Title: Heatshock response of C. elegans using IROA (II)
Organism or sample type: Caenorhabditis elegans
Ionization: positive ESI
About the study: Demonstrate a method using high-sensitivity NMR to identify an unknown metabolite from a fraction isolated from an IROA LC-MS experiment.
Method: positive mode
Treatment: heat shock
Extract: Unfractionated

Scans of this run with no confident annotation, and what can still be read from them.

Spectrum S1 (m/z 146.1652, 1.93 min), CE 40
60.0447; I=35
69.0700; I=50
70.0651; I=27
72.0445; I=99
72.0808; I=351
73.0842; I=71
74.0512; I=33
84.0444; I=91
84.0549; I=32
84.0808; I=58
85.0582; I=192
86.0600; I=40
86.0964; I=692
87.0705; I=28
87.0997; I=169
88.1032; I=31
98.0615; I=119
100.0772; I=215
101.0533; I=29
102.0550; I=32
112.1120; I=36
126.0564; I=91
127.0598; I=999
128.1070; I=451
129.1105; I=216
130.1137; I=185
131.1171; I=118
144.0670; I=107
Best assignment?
Small ions: 86.0964 C5H12N+, 72.0808 C4H10N+. No confident formula. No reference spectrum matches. The spectrum may be mixed.

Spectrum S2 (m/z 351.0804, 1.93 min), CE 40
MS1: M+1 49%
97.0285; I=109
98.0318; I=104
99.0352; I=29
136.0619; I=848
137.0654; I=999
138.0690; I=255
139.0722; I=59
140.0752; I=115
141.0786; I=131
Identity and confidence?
Small ions: 136.0619 C5H6N5+, 97.0285 C5H5O2+. No confident formula. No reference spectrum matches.

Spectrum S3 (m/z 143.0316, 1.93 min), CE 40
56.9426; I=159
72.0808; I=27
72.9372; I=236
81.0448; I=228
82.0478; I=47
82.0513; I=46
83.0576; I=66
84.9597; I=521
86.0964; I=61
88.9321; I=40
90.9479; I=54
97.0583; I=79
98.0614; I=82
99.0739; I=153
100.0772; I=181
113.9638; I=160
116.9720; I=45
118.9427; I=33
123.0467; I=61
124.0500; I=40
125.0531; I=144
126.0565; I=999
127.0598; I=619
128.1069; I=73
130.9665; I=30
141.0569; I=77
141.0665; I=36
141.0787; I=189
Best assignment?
No confident formula. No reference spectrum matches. The spectrum may be mixed.

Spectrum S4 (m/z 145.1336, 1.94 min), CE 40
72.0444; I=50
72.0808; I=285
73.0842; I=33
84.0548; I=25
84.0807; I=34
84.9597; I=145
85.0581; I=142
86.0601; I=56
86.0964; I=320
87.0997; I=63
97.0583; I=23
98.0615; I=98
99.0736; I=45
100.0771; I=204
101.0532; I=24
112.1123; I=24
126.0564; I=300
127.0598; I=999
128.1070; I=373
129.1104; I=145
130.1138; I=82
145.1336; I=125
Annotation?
Mass differences fit NH3 to 128.1070. Small ions: 128.1070 C7H14NO+, 86.0964 C5H12N+, 72.0808 C4H10N+, 72.0444 C3H6NO+. No confident formula. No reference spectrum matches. The spectrum may be mixed.

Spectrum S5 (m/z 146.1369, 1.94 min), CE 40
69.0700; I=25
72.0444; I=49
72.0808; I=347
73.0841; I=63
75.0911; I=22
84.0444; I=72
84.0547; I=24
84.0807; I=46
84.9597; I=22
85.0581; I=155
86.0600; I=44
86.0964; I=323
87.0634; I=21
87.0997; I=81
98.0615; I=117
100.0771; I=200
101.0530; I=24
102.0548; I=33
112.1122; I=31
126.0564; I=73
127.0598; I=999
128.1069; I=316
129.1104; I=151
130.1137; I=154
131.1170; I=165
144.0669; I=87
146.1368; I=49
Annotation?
Best ion formula, uncertain: C7H17N2O+. What was isolated is the M+1 isotope of that ion. The spectrum may be mixed.

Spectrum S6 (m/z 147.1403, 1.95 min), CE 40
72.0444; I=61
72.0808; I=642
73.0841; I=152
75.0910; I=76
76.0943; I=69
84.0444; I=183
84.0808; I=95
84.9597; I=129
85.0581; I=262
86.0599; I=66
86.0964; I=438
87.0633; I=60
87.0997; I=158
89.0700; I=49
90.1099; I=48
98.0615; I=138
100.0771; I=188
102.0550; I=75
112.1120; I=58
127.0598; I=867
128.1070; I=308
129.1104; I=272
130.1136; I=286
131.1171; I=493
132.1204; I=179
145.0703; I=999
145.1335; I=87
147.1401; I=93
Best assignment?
Best ion formula, uncertain: C7H17N2O+. What was isolated is the M+2 isotope of that ion.

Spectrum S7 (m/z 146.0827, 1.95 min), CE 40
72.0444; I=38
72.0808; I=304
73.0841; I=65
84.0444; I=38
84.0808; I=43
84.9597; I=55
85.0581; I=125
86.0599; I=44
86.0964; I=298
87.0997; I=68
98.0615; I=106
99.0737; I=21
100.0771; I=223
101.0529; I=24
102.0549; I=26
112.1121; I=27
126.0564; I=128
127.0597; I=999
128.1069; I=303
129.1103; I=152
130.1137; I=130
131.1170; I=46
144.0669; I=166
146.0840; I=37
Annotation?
Small ions: 86.0964 C5H12N+, 72.0808 C4H10N+. No confident formula. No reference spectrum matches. The spectrum may be mixed.

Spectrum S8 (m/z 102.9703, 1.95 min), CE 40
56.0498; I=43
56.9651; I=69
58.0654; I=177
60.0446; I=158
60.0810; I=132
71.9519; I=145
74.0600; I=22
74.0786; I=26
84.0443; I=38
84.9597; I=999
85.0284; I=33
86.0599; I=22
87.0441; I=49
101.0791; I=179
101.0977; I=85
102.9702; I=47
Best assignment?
Likely inorganic or metal-containing ion. The spectrum may be mixed.

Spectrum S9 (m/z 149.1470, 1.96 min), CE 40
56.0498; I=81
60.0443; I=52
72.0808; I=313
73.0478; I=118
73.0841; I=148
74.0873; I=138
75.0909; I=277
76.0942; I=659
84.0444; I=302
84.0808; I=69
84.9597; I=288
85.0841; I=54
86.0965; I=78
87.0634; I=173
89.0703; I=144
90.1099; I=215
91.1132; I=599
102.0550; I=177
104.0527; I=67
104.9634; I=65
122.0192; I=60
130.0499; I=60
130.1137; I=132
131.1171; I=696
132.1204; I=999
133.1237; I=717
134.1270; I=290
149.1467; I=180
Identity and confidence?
Mass differences fit NH3 to 132.1204. No confident formula. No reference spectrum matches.

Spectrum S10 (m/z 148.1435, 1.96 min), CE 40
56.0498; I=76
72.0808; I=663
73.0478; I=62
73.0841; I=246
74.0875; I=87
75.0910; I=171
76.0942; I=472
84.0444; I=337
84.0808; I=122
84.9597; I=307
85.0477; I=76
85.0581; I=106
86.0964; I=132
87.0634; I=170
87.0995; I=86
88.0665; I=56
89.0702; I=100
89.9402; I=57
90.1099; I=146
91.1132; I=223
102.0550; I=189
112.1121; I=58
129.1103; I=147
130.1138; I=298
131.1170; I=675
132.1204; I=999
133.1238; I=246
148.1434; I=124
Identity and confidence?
Mass differences fit NH3 to 131.1170, C3H9N to 89.0702. Small ions: 86.0964 C5H12N+, 72.0808 C4H10N+. No confident formula. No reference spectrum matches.

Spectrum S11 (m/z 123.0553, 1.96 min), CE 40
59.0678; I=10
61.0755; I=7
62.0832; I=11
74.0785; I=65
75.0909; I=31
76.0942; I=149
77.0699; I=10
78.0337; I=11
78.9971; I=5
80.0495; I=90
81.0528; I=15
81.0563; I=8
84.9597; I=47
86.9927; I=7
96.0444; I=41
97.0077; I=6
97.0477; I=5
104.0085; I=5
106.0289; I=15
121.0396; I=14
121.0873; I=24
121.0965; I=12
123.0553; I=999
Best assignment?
Mass differences fit HNCO to 80.0495. Small ions: 96.0444 C5H6NO+, 80.0495 C5H6N+, 78.0337 C5H4N+. No confident formula. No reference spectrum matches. The spectrum may be mixed.

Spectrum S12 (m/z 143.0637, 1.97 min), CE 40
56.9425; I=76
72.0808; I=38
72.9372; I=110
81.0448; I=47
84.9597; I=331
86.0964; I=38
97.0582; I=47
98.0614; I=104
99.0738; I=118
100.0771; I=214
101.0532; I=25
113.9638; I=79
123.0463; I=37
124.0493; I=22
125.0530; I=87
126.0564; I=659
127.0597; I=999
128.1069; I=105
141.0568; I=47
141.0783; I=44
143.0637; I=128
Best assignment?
No confident formula. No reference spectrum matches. The spectrum may be mixed.

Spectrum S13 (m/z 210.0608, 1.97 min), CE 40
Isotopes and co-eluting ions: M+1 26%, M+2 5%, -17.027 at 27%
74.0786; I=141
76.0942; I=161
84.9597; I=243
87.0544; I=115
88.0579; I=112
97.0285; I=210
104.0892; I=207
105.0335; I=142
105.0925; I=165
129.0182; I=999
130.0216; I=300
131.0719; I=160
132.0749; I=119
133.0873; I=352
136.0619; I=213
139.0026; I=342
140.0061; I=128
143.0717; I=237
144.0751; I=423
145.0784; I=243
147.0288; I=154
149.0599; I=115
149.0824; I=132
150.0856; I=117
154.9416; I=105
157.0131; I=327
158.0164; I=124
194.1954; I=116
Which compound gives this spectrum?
Small ions: 147.0288 C5H7O5+, 136.0619 C5H6N5+. No confident formula. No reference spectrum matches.

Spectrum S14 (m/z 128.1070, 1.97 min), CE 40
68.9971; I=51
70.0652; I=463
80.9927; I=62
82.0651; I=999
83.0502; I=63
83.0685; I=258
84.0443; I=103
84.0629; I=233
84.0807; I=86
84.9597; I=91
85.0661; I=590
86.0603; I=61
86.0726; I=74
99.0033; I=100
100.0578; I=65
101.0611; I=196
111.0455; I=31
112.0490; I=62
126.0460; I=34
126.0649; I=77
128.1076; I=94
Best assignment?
Mass differences fit C2H6O to 82.0651. Small ions: 86.0603 C4H8NO+, 84.0807 C5H10N+, 84.0443 C4H6NO+, 82.0651 C5H8N+, 70.0652 C4H8N+. No confident formula. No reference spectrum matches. The spectrum may be mixed.

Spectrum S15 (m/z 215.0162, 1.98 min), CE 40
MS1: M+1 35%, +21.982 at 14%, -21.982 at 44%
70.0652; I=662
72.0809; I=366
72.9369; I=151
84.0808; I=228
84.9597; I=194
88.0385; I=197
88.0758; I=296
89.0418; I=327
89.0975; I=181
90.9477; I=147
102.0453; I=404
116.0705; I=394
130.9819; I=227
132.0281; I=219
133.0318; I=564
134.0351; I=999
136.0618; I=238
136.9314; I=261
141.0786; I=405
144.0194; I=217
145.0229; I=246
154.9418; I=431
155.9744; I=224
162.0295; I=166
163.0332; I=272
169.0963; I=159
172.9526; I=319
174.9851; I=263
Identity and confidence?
Small ions: 162.0295 C7H4N3O2+. No confident formula. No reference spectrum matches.

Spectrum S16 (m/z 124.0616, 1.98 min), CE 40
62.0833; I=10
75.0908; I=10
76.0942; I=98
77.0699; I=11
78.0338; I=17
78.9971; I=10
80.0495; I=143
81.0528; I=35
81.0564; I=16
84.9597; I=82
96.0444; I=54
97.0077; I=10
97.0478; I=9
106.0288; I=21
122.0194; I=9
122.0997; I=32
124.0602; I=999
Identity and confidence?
Small ions: 96.0444 C5H6NO+, 80.0495 C5H6N+, 78.0338 C5H4N+. No confident formula. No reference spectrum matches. The spectrum may be mixed.

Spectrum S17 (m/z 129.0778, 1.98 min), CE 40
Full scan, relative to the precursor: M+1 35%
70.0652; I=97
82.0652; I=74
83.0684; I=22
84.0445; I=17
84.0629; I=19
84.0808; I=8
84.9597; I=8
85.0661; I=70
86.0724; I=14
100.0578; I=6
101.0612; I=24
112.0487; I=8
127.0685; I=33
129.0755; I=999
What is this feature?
Small ions: 84.0808 C5H10N+, 84.0445 C4H6NO+, 82.0652 C5H8N+, 70.0652 C4H8N+. No confident formula. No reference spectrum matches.

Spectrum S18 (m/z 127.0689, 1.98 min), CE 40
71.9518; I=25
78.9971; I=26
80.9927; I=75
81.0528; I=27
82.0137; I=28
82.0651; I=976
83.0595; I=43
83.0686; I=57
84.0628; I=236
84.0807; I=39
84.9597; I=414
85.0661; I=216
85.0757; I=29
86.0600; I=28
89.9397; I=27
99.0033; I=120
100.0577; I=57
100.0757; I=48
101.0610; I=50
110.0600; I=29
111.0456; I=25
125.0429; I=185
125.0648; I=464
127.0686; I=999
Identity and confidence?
Mass differences fit HNCO to 84.0628. No confident formula. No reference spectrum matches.

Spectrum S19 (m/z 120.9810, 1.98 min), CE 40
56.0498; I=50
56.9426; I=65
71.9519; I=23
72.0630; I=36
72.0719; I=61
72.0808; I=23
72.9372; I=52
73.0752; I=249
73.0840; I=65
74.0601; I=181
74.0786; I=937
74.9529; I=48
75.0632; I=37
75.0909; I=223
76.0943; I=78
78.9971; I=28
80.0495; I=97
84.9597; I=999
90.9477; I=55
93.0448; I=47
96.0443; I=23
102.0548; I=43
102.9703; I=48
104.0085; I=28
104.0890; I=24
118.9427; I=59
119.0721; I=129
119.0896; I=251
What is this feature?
Mass differences fit 2 H2O to 84.9597. No confident formula. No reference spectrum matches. The spectrum may be mixed.
